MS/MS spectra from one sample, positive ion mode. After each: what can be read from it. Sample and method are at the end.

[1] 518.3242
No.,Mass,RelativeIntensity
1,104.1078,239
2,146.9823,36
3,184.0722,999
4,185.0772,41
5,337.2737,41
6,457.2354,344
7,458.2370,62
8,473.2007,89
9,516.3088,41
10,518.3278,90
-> Likely the lipid LPC 18:3 (C26H48NO7P, [M+H]+). (p = 0.73). Retention time: 401 s.
Annotated peaks: m/z 104.1078 C5H14NO+; m/z 184.0722 C9H12O4+•; m/z 337.2737 C21H37O3+; m/z 518.3278 C26H49NO7P+ precursor

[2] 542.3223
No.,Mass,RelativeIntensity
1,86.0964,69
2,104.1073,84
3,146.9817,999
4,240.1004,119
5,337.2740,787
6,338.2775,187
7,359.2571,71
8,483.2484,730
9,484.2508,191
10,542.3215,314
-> Likely formula C26H50NO7P ([M+Na]+, ion C26H50NNaO7P+). Class: Glycerophospholipids. (p = 0.99). Retention time: 404 s.
Annotated peaks: m/z 86.0964 C5H12N+; m/z 104.1073 C5H14NO+; m/z 146.9817 C2H5NaO4P+; m/z 337.2740 C21H37O3+; m/z 483.2484 C23H41NaO7P+ (C3H9N lost)

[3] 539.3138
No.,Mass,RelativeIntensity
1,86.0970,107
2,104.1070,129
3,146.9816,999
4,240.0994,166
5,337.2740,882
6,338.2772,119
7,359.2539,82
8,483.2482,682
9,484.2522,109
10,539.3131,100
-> Fragments with one fitting formula: 104.1070 C5H14NO+, 86.0970 C5H12N+. Retention time: 404 s.

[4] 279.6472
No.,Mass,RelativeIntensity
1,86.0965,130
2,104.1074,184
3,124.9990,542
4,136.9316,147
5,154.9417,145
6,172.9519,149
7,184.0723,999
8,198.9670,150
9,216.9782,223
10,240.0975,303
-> No annotation. Retention time: 405 s.

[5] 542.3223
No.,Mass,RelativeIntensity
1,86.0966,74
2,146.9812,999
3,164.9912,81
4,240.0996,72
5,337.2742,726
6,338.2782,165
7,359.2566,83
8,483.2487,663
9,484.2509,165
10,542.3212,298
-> Likely formula C26H50NO7P ([M+Na]+, ion C26H50NNaO7P+). (p = 0.99). Retention time: 405 s.
Annotated peaks: m/z 86.0966 C5H12N+; m/z 146.9812 C2H5NaO4P+; m/z 337.2742 C21H37O3+; m/z 483.2487 C23H41NaO7P+ (C3H9N lost); m/z 542.3212 C26H50NNaO7P+ precursor

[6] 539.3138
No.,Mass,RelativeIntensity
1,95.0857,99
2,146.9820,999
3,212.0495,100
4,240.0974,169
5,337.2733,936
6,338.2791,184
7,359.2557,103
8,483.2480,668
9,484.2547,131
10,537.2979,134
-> Ion formula probably C29H48O7P+. This ion alone may not settle the call. Retention time: 406 s.

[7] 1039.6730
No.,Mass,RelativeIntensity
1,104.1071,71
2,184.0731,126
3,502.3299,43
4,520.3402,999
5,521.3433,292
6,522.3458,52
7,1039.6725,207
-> Ion formula probably C52H101N2O14P2+. Some main peaks are unassigned, so the spectrum may be mixed. Retention time: 410 s.

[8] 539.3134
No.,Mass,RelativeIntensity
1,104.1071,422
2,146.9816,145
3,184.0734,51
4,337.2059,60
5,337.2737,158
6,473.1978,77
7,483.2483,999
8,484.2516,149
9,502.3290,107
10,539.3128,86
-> Ion formula probably C29H48O7P+. This ion alone may not settle the call. Retention time: 410 s.

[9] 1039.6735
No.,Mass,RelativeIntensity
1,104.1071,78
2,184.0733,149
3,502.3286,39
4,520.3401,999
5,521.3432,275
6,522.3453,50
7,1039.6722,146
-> Ion formula probably C52H101N2O14P2+. Some main peaks are unassigned, so the spectrum may be mixed. Retention time: 412 s.

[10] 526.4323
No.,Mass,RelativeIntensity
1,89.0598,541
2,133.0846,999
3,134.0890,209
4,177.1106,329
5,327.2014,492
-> Composition C27H60NO8+; not identified further. This scan alone may not settle the call. Retention time: 490 s.

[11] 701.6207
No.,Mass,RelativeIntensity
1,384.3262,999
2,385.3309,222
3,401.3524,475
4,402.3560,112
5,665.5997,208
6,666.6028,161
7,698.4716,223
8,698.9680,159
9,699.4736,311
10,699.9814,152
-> Ion formula probably C44H81N2O4+. Class: Fatty Acyls. (p = 0.67). Retention time: 578 s.
Annotated peaks: m/z 384.3262 C26H42NO+; m/z 401.3524 C26H45N2O+; m/z 665.5997 C44H77N2O2+ (2 H2O lost); m/z 666.6028 C44H78N2O2+•
Ranked candidates for C44H80N2O4 [M+H]+: CCCCCCC(O)CCCCCCCCCCC(=O)NCc1cccc(CNC(=O)CCCCCCCCCCC(O)CCCCCC)c1 0.28; CCCCCCC(O)CCCCCCCCCCC(=O)NCc1ccc(CNC(=O)CCCCCCCCCCC(O)CCCCCC)cc1 0.17; CCCCCCCC(O)CCCCCCCCCC(=O)NCc1cccc(CNC(=O)CCCCCCCCCC(O)CCCCCCC)c1 0.03; something else 0.52

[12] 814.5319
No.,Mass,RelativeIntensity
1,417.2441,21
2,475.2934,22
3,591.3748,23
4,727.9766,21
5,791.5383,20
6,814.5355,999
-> Ion formula probably C45H78NNaO8P+. This ion alone may not settle the call. Retention time: 636 s.

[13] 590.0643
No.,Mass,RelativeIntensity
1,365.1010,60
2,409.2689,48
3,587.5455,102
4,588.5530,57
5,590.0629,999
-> Likely inorganic or metal-containing ion. (p = 0.80). Retention time: 647 s.

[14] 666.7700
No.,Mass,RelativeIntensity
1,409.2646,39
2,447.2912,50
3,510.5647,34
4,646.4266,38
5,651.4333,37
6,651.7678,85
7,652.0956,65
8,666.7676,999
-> Likely inorganic or metal-containing ion. This scan alone may not settle the call. (p = 0.59). Retention time: 702 s.

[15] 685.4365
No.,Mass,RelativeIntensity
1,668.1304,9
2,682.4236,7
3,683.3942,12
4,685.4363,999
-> Composition C42H63NaO4P+; not identified further. This ion alone may not settle the call. Retention time: 709 s.

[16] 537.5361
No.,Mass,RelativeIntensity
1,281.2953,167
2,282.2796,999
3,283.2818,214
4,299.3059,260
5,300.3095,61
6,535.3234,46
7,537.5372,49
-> Tentatively N-[2-(hexadecanoylamino)ethyl]hexadecanamide, CCCCCCCCCCCCCCCC(=O)NCCNC(=O)CCCCCCCCCCCCCCC or a related isomer (C34H68N2O2, [M+H]+). (p = 0.68). Retention time: 718 s.
Annotated peaks: m/z 281.2953 C18H37N2+; m/z 282.2796 C18H36NO+; m/z 299.3059 C18H39N2O+; m/z 537.5372 C34H69N2O2+ precursor
Ranked candidates for C34H68N2O2 [M+H]+: N-[2-(hexadecanoylamino)ethyl]hexadecanamide, CCCCCCCCCCCCCCCC(=O)NCCNC(=O)CCCCCCCCCCCCCCC 0.68; something else 0.32

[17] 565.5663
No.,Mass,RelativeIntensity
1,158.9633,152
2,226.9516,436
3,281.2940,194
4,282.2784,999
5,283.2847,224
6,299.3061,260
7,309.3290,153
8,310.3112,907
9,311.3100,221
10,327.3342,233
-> Ion formula probably C36H73N2O2+. The call may need more than this one scan. (p = 0.83). Retention time: 788 s.
Annotated peaks: m/z 281.2940 C18H37N2+; m/z 282.2784 C18H36NO+; m/z 299.3061 C18H39N2O+; m/z 310.3112 C20H40NO+
Ranked candidates for C36H72N2O2 [M+H]+: N-[2-(hexadecanoylamino)ethyl]octadecanamide, CCCCCCCCCCCCCCCCCC(=O)NCCNC(=O)CCCCCCCCCCCCCCC 0.11; CCCCCCCCCCCCCCCC(=O)NCCN(CC)C(=O)CCCCCCCCCCCCCCC (in silico) 0.05; something else 0.84

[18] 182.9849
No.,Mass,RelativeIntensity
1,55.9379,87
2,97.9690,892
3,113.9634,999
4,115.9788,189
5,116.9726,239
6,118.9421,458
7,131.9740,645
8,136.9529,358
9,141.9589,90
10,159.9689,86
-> Likely inorganic or metal-containing ion. (p = 0.80). Retention time: 810 s.

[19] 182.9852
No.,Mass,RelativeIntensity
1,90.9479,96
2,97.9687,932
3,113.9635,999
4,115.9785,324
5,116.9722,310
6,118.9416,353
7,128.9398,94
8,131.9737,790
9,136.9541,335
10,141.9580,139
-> Likely inorganic or metal-containing ion. (p = 0.80). Retention time: 812 s.

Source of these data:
Source given for the study: food metagenome
Acquired on: maXis
Sample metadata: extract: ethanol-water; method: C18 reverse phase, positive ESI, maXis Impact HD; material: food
Study: GFOP - Food - Plate1-26;28
Tags: Food, Global FoodOmics, GFOP, Beverage
MassIVE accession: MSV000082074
